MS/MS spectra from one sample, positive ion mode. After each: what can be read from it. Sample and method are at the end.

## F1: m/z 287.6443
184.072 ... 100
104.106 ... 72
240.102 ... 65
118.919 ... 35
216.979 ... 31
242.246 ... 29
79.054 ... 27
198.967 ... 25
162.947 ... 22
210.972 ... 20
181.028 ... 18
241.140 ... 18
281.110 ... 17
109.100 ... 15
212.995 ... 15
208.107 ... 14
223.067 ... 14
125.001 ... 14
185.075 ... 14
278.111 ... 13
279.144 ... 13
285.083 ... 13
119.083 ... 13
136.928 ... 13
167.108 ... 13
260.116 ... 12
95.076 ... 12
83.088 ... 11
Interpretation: Small ions: 79.054 C6H7+. No confident formula. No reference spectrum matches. It comes off at 6.1 min.

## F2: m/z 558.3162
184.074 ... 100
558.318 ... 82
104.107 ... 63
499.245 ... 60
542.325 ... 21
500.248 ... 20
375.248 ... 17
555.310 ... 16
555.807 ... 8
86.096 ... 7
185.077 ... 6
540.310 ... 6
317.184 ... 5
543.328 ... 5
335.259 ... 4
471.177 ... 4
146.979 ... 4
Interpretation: Fragment formulas: 499.245 C23H41NaO8P+, 104.107 C5H14NO+. Tentative composition C26H50NNaO8P+. Likely class: Glycerophospholipids. Estimated probability 0.83. It comes off at 6.1 min.

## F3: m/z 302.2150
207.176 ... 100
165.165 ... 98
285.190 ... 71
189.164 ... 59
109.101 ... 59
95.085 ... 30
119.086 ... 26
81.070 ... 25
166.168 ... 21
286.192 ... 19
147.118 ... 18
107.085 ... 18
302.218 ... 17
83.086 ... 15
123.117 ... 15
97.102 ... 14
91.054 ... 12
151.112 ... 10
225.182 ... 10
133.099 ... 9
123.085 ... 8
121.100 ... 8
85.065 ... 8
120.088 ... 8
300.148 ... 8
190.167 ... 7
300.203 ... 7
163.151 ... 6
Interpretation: Tentative composition C16H32NO2S+. This scan alone may not settle the call. It comes off at 6.2 min.

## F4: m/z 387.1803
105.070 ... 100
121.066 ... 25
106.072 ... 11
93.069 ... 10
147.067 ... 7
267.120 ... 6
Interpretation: The ion is C22H27O6+. This scan alone may not settle the call. Estimated probability 0.97. It comes off at 6.1 min.

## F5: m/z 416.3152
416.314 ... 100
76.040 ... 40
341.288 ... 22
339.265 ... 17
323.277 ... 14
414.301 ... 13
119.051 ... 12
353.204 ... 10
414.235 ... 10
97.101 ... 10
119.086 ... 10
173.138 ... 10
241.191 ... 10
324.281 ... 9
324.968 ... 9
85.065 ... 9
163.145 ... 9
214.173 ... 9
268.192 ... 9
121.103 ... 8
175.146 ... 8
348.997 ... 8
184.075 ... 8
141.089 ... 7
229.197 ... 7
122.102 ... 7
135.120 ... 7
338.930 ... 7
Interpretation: Fragment formulas: 119.086 C9H11+, 97.101 C7H13+, 85.065 C5H9O+. Tentative composition C26H42NO3+. May be an in-source fragment. It comes off at 6.1 min.

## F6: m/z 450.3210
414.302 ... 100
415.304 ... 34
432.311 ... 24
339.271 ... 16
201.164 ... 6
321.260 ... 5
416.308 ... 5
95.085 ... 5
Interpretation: Mass differences fit H2O to 432.311. C26H44NO5+; most likely C26H43NO5 as [M+H]+. No structure assigned. Likely class: Steroids and steroid derivatives. This scan alone may not settle the call. Estimated probability 0.72. It comes off at 6.2 min.
Chance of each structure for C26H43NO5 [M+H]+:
  glycodeoxycholic acid, CC(CCC(=O)NCC(=O)O)C1CCC2C3CCC4CC(O)CCC4(C)C3CC(O)C12C: 23%
  CC(CCC(=O)NCC(=O)O)C1CCC2C3CCC4CC(O)C(O)CC4(C)C3CCC12C (in silico): 3%
  something else: 74%

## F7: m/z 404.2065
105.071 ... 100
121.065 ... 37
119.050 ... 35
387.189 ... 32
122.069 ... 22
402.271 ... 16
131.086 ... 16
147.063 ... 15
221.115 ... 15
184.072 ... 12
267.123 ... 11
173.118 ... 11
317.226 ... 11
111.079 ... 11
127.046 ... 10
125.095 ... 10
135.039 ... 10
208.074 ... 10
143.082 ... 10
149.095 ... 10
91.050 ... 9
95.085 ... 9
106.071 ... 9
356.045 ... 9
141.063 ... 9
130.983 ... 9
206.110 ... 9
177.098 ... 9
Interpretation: Tentative composition C22H30NO6+. Another ion of the same compound would help confirm this. Estimated probability 0.70. It comes off at 6.1 min.

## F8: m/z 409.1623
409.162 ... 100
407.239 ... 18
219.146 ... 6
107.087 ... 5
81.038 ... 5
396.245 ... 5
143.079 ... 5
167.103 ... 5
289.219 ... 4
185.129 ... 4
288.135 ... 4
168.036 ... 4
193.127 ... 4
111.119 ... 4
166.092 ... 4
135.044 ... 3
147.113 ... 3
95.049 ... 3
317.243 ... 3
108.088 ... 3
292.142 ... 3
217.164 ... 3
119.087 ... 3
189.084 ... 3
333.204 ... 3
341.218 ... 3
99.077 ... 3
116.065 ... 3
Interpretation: Tentative composition C22H26NaO6+. This scan alone may not settle the call. It comes off at 6.1 min.

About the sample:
Sample origin: Homo sapiens
Acquired on: maXis 4G
Preparation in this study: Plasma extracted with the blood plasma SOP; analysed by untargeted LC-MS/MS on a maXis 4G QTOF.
Material: blood plasma
Clinical group: healthy
Dataset: Nobel twin study blood plasma
Accession: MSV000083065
